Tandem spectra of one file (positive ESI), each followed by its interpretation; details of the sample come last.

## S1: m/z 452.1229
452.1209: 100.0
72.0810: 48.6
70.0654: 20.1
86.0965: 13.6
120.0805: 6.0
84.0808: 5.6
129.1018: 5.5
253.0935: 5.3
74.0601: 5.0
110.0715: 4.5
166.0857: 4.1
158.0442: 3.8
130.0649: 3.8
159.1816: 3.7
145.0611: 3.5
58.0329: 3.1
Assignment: Tentative composition C16H23N5NaO7S+. This ion alone may not settle the call. Eluted at 1.4 min.
Fragment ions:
70.0654: C4H8N+
72.0810: C4H10N+
74.0601: C3H8NO+
84.0808: C5H10N+
86.0965: C5H12N+
110.0715: C5H8N3+
120.0805: C8H10N+
129.1018: C6H13N2O+
130.0649: C9H8N+
145.0611: C5H9N2O3+
166.0857: C9H12NO2+
452.1209: precursor

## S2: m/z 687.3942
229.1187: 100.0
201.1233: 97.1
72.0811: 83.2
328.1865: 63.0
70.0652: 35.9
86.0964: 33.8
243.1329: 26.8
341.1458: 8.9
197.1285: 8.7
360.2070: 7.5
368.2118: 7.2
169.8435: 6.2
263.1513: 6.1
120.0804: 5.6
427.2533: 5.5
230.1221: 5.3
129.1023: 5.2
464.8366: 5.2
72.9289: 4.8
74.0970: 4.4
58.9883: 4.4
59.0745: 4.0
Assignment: Fragments with one fitting formula: 120.0804 C8H10N+, 86.0964 C5H12N+, 72.0811 C4H10N+, 70.0652 C4H8N+. Eluted at 3.0 min.

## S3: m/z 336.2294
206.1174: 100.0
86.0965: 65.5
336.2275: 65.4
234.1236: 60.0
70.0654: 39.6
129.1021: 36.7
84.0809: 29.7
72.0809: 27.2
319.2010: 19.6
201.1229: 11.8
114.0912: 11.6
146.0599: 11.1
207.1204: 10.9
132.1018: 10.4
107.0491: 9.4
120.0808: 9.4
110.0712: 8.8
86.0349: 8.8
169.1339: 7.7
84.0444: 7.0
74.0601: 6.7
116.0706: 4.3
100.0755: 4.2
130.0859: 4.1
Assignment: Ion C18H30N3O3+, likely [M+H]+ of C18H29N3O3; structure open. Eluted at 1.7 min.
Candidates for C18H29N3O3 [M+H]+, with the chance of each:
CC(=O)NCCCCNCCCNC(=O)CCc1ccc(O)cc1 (in silico) (0.15)
CC(=O)NCCCNCCCCNC(=O)CCc1ccc(O)cc1 (in silico) (0.03)
none of these (0.82)
Fragment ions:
70.0654: C4H8N+
72.0809: C4H10N+
74.0601: C3H8NO+
84.0444: C4H6NO+
84.0809: C5H10N+
86.0965: C5H12N+
100.0755: C5H10NO+
107.0491: C7H7O+
110.0712: C5H8N3+
114.0912: C6H12NO+
116.0706: C5H10NO2+
120.0808: C8H10N+
129.1021: C6H13N2O+
130.0859: C6H12NO2+
132.1018: C6H14NO2+
146.0599: C9H8NO+ loss of C9H22N2O2
169.1339: C9H17N2O+ loss of C9H13NO2
201.1229: C9H17N2O3+ loss of C9H13N
206.1174: C12H16NO2+ loss of C6H14N2O
234.1236: C12H16N3O2+ loss of C6H14O
319.2010: C18H27N2O3+ loss of NH3
336.2275: precursor

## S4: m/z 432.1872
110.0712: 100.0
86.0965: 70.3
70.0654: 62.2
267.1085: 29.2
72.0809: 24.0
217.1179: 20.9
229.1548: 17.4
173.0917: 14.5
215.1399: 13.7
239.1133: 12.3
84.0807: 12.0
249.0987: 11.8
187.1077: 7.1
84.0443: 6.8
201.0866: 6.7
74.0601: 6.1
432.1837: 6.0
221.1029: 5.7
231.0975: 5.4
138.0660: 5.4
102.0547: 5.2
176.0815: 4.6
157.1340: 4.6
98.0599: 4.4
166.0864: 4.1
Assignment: [M+H]+ of C20H25N5O6; probably NC(Cc1cnc[nH]1)C(=O)NC(CCC(=O)O)C(=O)NC(Cc1ccccc1)C(=O)O or a near isomer. Class: Polypeptides. Eluted at 0.7 min.
Candidates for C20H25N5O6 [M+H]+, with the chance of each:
NC(Cc1cnc[nH]1)C(=O)NC(CCC(=O)O)C(=O)NC(Cc1ccccc1)C(=O)O (0.70)
none of these (0.30)
Fragment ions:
70.0654: C4H8N+
72.0809: C4H10N+
74.0601: C3H8NO+
84.0443: C4H6NO+
84.0807: C5H10N+
86.0965: C5H12N+
98.0599: C5H8NO+
102.0547: C4H8NO2+
110.0712: C5H8N3+
138.0660: C6H8N3O+
157.1340: C8H17N2O+
166.0864: C9H12NO2+
173.0917: C7H13N2O3+
176.0815: C9H10N3O+
187.1077: C8H15N2O3+
201.0866: C8H13N2O4+
215.1399: C10H19N2O3+
217.1179: C9H17N2O4+
229.1548: C11H21N2O3+
231.0975: C9H15N2O5+
239.1133: C10H15N4O3+ loss of C10H11NO3
249.0987: C11H13N4O3+ loss of C9H13NO3
267.1085: C11H15N4O4+ loss of C9H11NO2
432.1837: precursor

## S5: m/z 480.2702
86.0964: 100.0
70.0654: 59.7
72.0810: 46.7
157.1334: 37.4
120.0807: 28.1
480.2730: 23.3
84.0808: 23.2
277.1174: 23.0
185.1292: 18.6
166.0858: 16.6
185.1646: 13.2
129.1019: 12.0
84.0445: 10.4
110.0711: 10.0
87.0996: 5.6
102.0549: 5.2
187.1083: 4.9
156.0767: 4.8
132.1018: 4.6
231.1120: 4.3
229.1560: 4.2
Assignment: Fragments with one fitting formula: 120.0807 C8H10N+, 102.0549 C4H8NO2+, 86.0964 C5H12N+, 84.0808 C5H10N+, 84.0445 C4H6NO+, 72.0810 C4H10N+, 70.0654 C4H8N+. Tentative formulas, best first: C24H38N3O7+, score 0.37. Eluted at 2.6 min.

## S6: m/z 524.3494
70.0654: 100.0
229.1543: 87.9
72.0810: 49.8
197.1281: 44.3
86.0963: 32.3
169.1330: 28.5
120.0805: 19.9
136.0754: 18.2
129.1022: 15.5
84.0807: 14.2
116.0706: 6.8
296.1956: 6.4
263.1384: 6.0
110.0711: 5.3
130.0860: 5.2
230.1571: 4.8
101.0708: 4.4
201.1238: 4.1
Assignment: Fragments with one fitting formula: 120.0805 C8H10N+, 116.0706 C5H10NO2+, 86.0963 C5H12N+, 84.0807 C5H10N+, 72.0810 C4H10N+, 70.0654 C4H8N+. Eluted at 2.6 min.

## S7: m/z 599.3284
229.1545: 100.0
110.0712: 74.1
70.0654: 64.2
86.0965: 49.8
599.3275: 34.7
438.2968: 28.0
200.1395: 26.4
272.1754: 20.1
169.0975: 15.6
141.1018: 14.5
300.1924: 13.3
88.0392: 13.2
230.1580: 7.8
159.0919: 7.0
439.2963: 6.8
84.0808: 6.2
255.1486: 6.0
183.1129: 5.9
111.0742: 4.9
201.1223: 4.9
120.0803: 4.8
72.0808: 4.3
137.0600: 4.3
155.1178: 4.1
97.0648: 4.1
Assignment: Fragments with one fitting formula: 88.0392 C3H6NO2+, 86.0965 C5H12N+, 84.0808 C5H10N+, 70.0654 C4H8N+. Eluted at 3.0 min.

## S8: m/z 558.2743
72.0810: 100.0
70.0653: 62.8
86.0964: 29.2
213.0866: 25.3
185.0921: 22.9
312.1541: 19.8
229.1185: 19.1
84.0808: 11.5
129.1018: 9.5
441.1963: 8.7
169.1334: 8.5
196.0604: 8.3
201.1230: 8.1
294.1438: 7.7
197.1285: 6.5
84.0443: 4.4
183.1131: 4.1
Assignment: Fragments with one fitting formula: 86.0964 C5H12N+, 84.0808 C5H10N+, 72.0810 C4H10N+, 70.0653 C4H8N+. Eluted at 2.0 min.

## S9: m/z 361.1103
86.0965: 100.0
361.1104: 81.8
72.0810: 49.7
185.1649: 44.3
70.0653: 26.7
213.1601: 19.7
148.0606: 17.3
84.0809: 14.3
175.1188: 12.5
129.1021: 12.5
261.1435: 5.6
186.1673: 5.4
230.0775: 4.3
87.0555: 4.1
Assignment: Fragments with one fitting formula: 86.0965 C5H12N+, 84.0809 C5H10N+, 72.0810 C4H10N+, 70.0653 C4H8N+. Eluted at 0.8 min.

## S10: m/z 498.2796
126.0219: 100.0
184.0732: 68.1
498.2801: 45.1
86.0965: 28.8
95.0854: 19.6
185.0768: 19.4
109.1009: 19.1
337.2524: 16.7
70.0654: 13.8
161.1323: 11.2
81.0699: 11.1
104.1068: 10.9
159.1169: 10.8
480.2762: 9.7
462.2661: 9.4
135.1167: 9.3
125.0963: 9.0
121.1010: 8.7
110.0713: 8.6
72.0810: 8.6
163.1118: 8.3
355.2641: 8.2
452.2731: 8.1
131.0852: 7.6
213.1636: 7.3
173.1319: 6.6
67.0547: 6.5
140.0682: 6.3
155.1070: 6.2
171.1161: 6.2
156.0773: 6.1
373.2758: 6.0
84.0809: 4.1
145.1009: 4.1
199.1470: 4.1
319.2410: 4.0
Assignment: Fragments with one fitting formula: 173.1319 C13H17+, 171.1161 C13H15+, 161.1323 C12H17+, 159.1169 C12H15+, 155.1070 C9H15O2+, 135.1167 C10H15+, 131.0852 C10H11+, 125.0963 C8H13O+, 109.1009 C8H13+, 104.1068 C5H14NO+, 95.0854 C7H11+, 86.0965 C5H12N+, 81.0699 C6H9+, 72.0810 C4H10N+, 70.0654 C4H8N+, 67.0547 C5H7+. Tentative formulas, best first: C24H40N3O8+, score 0.32; C26H45NO4PS+, score 0.10. Eluted at 3.3 min.

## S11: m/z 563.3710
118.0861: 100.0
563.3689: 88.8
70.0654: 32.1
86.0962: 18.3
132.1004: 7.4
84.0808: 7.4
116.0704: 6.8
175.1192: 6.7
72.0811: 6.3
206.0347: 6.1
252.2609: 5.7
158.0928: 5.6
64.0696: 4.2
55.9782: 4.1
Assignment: Fragments with one fitting formula: 118.0861 C5H12NO2+, 116.0704 C5H10NO2+, 86.0962 C5H12N+, 84.0808 C5H10N+, 72.0811 C4H10N+, 70.0654 C4H8N+. Eluted at 3.2 min.

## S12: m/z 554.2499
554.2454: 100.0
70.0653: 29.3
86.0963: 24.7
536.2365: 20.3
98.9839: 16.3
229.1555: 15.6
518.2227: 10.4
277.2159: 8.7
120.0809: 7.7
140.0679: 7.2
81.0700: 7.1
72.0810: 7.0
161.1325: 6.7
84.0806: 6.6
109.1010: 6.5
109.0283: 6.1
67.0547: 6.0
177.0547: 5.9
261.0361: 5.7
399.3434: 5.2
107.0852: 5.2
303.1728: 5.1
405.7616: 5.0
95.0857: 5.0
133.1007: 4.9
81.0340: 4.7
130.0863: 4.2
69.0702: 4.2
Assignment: Fragments with one fitting formula: 161.1325 C12H17+, 133.1007 C10H13+, 120.0809 C8H10N+, 109.1010 C8H13+, 107.0852 C8H11+, 95.0857 C7H11+, 86.0963 C5H12N+, 84.0806 C5H10N+, 81.0700 C6H9+, 81.0340 C5H5O+, 72.0810 C4H10N+, 70.0653 C4H8N+, 69.0702 C5H9+, 67.0547 C5H7+. Eluted at 3.2 min.

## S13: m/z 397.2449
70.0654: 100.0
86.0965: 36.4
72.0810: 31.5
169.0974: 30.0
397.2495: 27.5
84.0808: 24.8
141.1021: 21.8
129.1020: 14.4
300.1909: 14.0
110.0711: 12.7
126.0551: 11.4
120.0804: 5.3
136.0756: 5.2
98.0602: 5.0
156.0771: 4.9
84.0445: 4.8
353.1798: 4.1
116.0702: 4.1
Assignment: Tentative composition C19H33N4O5+. Eluted at 2.0 min.
Fragment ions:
70.0654: C4H8N+
72.0810: C4H10N+
84.0445: C4H6NO+
84.0808: C5H10N+
86.0965: C5H12N+
98.0602: C5H8NO+
110.0711: C5H8N3+
116.0702: C5H10NO2+
120.0804: C8H10N+
126.0551: C6H8NO2+
129.1020: C6H13N2O+
136.0756: C8H10NO+
141.1021: C7H13N2O+
156.0771: C6H10N3O2+
169.0974: C8H13N2O2+
300.1909: C14H26N3O4+ loss of C5H7NO
353.1798: C16H25N4O5+ loss of C3H8

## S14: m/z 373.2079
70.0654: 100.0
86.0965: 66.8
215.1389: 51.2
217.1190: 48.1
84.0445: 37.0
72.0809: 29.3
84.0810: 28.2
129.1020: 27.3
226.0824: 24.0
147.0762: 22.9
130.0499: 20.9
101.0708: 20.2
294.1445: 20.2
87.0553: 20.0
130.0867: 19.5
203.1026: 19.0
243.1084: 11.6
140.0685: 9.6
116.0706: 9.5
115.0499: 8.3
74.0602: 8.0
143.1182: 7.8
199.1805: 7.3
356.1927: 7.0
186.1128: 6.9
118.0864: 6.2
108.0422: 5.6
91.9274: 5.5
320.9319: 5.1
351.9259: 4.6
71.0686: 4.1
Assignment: Ion C16H29N4O6+, likely [M+H]+ of C16H28N4O6; structure open. Eluted at 0.7 min.
Fragment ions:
70.0654: C4H8N+
72.0809: C4H10N+
74.0602: C3H8NO+
84.0445: C4H6NO+
84.0810: C5H10N+
86.0965: C5H12N+
87.0553: C3H7N2O+
101.0708: C4H9N2O+
115.0499: C4H7N2O2+
116.0706: C5H10NO2+
118.0864: C5H12NO2+
129.1020: C6H13N2O+
130.0499: C5H8NO3+
130.0867: C6H12NO2+
143.1182: C7H15N2O+
147.0762: C5H11N2O3+
186.1128: C9H16NO3+ loss of C7H13N3O3
199.1805: C11H23N2O+ loss of C5H6N2O5
203.1026: C8H15N2O4+ loss of C8H14N2O2
215.1389: C10H19N2O3+ loss of C6H10N2O3
217.1190: C9H17N2O4+ loss of C7H12N2O2
226.0824: C9H12N3O4+ loss of C7H17NO2
243.1084: C9H15N4O4+ loss of C7H14O2
294.1445: C14H20N3O4+ loss of C2H9NO2

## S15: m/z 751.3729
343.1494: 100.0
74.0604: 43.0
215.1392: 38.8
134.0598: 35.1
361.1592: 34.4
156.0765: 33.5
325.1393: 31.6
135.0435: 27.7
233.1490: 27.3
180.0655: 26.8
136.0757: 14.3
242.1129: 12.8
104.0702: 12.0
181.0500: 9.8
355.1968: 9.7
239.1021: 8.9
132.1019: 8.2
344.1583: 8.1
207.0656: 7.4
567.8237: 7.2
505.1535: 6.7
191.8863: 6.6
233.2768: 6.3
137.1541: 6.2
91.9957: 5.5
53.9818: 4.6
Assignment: Fragments with one fitting formula: 104.0702 C4H10NO2+, 74.0604 C3H8NO+. Eluted at 1.5 min.

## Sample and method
Species: Mus musculus
Instrument: Q Exactive
Material: feces
Method: C18 UHPLC, Q Exactive, positive mode
Strain: C57BL/6N
Dataset: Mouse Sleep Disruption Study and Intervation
